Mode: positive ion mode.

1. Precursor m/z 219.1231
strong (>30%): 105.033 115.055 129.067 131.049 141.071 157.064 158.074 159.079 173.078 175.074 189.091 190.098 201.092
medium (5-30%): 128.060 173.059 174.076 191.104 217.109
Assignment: Ion formula probably C10H19O5+. A better scan would help confirm this. Retention 161 s.

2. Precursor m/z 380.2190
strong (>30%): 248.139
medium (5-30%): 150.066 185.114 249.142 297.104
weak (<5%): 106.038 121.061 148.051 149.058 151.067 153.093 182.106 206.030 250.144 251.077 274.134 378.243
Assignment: Ion formula probably C19H30N3O5+. Retention 182 s.
Annotated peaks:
121.061 = C3H9N2O3+
148.051 = C7H6N3O+
150.066 = C7H8N3O+

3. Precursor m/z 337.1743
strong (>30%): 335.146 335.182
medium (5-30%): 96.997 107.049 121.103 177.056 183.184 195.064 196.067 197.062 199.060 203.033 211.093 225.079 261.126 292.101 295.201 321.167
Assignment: Ion formula probably C20H26NaO3+. Another ion of the same compound would help confirm this. Retention 216 s.

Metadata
Sample origin: Homo sapiens
Acquired on: maXis
Preparation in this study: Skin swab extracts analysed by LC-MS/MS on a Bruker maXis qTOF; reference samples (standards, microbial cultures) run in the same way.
Run details: material: skin swab
Data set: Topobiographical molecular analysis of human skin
